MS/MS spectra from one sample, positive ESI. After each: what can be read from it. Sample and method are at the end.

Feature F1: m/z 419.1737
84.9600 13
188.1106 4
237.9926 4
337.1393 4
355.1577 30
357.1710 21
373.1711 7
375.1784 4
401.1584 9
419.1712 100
Precursor loses CH2O2 + H2O to 355.1577.

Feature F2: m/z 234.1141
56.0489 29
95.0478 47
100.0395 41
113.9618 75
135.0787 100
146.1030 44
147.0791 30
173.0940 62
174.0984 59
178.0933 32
By mass alone: 100.0395 C4H6NO2+, 56.0489 C3H6N+.

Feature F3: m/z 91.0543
41.0389 2
45.9795 12
49.9873 2
55.9344 3
57.9357 3
62.9831 40
63.0229 9 C5H3+ (loss of C2H4)
65.0387 100 C5H5+ (loss of C2H2)
72.9360 6
91.0551 48 precursor
Best ion formula, uncertain: C7H7+. This spectrum alone may not be enough to confirm it. (p = 0.83).

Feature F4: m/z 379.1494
43.0552 5 C3H7+
99.1008 5
115.0753 49 C6H11O2+
133.1017 5 C10H13+
146.9810 18 C2H5NaO4P+
153.0551 5 C8H9O3+
163.1029 4
164.9909 5 C2H7NaO5P+
265.0802 100 C8H19NaO6P+
297.1186 5
Ion C14H29NaO8P+, likely [M+Na]+ of C14H29O8P; structure open. (p = 0.73).

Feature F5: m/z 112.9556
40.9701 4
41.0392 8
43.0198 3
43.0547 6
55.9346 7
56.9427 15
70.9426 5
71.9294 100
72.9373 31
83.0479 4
Likely inorganic or metal-containing ion. (p = 0.80).

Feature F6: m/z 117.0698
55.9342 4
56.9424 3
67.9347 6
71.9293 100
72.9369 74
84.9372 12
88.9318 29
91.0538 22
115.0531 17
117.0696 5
The ion is C9H9+. May be an in-source fragment. Much of the strong signal is not assigned to this ion.

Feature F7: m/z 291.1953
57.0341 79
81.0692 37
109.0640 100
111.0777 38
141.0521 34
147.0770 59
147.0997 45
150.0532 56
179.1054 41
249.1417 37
By mass alone: 57.0341 C3H5O+.

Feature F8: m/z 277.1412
67.0534 38 C5H7+
119.0844 36 C9H11+
137.0966 50 C9H13O+
176.0830 39 C11H12O2+•
189.1259 70 C13H17O+ (loss of C3H4O3)
203.1406 42
217.1209 34 C14H17O2+ (loss of C2H4O2)
231.1391 100 C15H19O2+ (loss of CH2O2)
241.1223 80 C16H17O2+ (loss of 2 H2O)
259.1319 38 C16H19O3+ (loss of H2O)
Best ion formula, uncertain: C16H21O4+. (p = 0.55).

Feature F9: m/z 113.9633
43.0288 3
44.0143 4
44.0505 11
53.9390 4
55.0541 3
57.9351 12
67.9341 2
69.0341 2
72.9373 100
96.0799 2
Likely inorganic or metal-containing ion. (p = 0.80).

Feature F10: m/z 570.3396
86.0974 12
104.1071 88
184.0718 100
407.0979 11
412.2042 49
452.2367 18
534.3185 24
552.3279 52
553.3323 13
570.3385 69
Precursor loses H2O to 552.3279, 2 H2O to 534.3185. By mass alone: 104.1071 C5H14NO+, 86.0974 C5H12N+.

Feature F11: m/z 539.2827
70.0657 3
263.1958 4
327.2256 5
345.2391 37
363.2485 100 C20H36NaO4+
364.2511 7
456.1670 3
503.2497 3
521.2707 15 C26H42NaO9+ (loss of H2O)
539.2815 64 precursor
Best ion formula, uncertain: C26H44NaO10+. (p = 0.73).

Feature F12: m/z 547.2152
89.0593 2 C4H9O2+
115.9579 2
284.1228 3
325.1737 4
371.1824 35 C20H28NaO5+
372.1216 3
473.8046 2
501.2067 4 C25H34NaO9+ (loss of CH2O2)
502.2141 2
547.2120 100 precursor
Best ion formula, uncertain: C26H36NaO11+. (p = 0.80).

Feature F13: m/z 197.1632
41.0396 9 C3H5+
43.0190 3
55.0541 10 C4H7+
67.0537 5 C5H7+
69.0704 59 C5H9+
81.0691 5 C6H9+
109.0648 3
112.0754 100 C6H10NO+ (loss of C5H11N)
123.1150 3
140.9831 4
[M+H]+ of C11H20N2O; best candidate, uncertain: di(piperidin-1-yl)methanone, O=C(N1CCCCC1)N1CCCCC1. (p = 0.62).
Ranked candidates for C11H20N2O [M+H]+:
di(piperidin-1-yl)methanone, O=C(N1CCCCC1)N1CCCCC1 (62%)
not listed (38%)

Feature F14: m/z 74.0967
42.0333 7
44.0501 41 C2H6N+ (loss of C2H6)
46.0653 100 C2H8N+ (loss of C2H4)
46.0897 2
46.6492 1
56.0502 13
56.9351 51
56.9579 3
74.0986 7
Best ion formula, uncertain: C4H12N+. (p = 0.50).

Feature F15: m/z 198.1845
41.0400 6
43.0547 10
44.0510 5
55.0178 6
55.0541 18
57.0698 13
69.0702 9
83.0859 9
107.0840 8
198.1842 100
Candidate ion formulas, none certain: C12H24NO+ (score 0.50, explains 64%). If right, neutral C12H23NO, [M+H]+. If C12H24NO+: main product ions: 83.0859 C6H11+, 69.0702 C5H9+, 57.0698 C4H9+, 55.0541 C4H7+, 55.0178 C3H3O+, 43.0547 C3H7+.

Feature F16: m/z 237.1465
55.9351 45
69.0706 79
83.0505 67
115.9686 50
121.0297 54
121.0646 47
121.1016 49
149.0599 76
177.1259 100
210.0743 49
Precursor loses C2H4O2 to 177.1259. By mass alone: 69.0706 C5H9+.

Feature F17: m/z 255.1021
43.0181 9 C2H3O+
67.0550 9 C5H7+
77.0381 9 C6H5+ phenyl
93.0702 10 C7H9+
95.0490 11 C6H7O+
105.0333 100 C7H5O+ benzoyl
149.1183 9
159.1143 11
177.0529 16 C10H9O3+ (loss of C6H6)
209.0963 42 C15H13O+ (loss of CH2O2)
[M+H]+ of C16H14O3, probably Ketoprofen, CC(C(=O)O)c1cccc(C(=O)c2ccccc2)c1. (p = 0.82).
Ranked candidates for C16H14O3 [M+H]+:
Ketoprofen, CC(C(=O)O)c1cccc(C(=O)c2ccccc2)c1 (82%)
3-hydroxy-2-methoxy-1,3-diphenylprop-2-en-1-one, COC(C(=O)c1ccccc1)=C(O)c1ccccc1 (4%)
not listed (14%)

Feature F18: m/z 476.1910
86.0976 7
112.0754 37 C6H10NO+
173.0586 7 C11H9O2+
187.0747 7 C12H11O2+
215.0691 43 C13H11O3+
253.1939 4 C19H25+
300.1576 100 C18H22NO3+
301.1624 5
435.1455 7
476.1863 5 precursor
Ion C24H30NO9+, likely [M+H]+ of C24H29NO9; structure open. (p = 0.82).

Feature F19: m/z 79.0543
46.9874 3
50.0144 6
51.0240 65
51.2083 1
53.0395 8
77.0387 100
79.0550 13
Best ion formula, uncertain: C6H7+.

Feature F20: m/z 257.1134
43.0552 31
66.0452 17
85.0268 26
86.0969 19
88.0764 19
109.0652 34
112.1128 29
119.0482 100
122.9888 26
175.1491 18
By mass alone: 112.1128 C7H14N+, 109.0652 C7H9O+, 88.0764 C4H10NO+, 86.0969 C5H12N+, 43.0552 C3H7+. Candidate ion formulas, none certain: C11H17N2O5+ (score 0.26, explains 57%).

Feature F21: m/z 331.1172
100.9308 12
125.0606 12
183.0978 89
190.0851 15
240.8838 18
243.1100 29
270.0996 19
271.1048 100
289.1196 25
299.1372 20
By mass alone: 125.0606 C7H9O2+.

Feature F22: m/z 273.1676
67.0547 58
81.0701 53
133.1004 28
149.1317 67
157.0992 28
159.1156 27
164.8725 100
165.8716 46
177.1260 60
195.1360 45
By mass alone: 149.1317 C11H17+, 133.1004 C10H13+, 81.0701 C6H9+, 67.0547 C5H7+.

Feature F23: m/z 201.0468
72.9353 3
108.0427 2
115.0537 18 C9H7+ (loss of C4H3Cl)
124.9668 2
143.0470 5
165.0684 51 C13H9+ (loss of HCl)
166.0763 100 C13H10+•
171.0428 3
199.0273 4
201.0500 13
[M+H-H2O]+ of C13H11ClO; best candidate, uncertain: 4-Chlorobenzhydrol, OC(c1ccccc1)c1ccc(Cl)cc1. (p = 0.53).
Ranked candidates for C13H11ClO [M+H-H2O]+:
4-Chlorobenzhydrol, OC(c1ccccc1)c1ccc(Cl)cc1 (53%)
not listed (47%)

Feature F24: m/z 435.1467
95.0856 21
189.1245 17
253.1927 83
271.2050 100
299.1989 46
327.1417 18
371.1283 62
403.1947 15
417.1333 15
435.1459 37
Precursor loses H2O to 417.1333, CH2O2 + H2O to 371.1283. By mass alone: 95.0856 C7H11+.

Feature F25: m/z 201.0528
57.0701 11
115.0539 100 C9H7+ (loss of C3H2O3)
143.0484 38 C10H7O+ (loss of C2H2O2)
151.8637 7
159.0436 8 C10H7O2+ (loss of C2H2O)
165.0678 37
166.0758 42
168.8679 8
171.0438 17 C11H7O2+ (loss of CH2O)
201.0518 28 precursor
Best ion formula, uncertain: C12H9O3+. This spectrum alone may not be enough to confirm it. (p = 0.72).
Ranked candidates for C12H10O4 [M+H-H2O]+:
Piperic Acid, O=C(O)C=CC=Cc1ccc2c(c1)OCO2 (30%)
not listed (70%)

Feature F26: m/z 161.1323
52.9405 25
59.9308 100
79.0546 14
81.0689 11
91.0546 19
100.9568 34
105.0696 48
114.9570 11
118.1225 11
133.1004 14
Best ion formula, uncertain: C12H17+. Much of the strong signal is not assigned to this ion.

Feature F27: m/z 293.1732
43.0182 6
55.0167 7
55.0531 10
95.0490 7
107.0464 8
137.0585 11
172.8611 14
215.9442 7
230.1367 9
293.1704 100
By mass alone: 55.0531 C4H7+, 55.0167 C3H3O+, 43.0182 C2H3O+.

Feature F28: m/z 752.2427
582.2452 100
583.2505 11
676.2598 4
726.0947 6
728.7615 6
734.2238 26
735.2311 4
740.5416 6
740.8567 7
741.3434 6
Candidate ion formulas, none certain: C34H42NO18+ (score 0.11, explains 49%).

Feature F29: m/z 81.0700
41.0392 100 C3H5+ (loss of C3H4)
53.0390 36 C4H5+ (loss of C2H4)
54.0344 12
55.0547 24 C4H7+ (loss of C2H2)
62.9638 23
65.0392 3
66.0451 10
77.0387 20
79.0544 34
81.0694 23 precursor
Best ion formula, uncertain: C6H9+. (p = 0.73).

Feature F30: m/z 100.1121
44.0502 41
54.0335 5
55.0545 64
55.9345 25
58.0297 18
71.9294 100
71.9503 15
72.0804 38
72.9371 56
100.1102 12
Ion C6H14N+, likely [M+H]+ of C6H13N; structure open. Much of the strong signal is not assigned to this ion.

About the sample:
Organism: Homo sapiens
Instrument: 6545 Q-TOF LC/MS
Dataset: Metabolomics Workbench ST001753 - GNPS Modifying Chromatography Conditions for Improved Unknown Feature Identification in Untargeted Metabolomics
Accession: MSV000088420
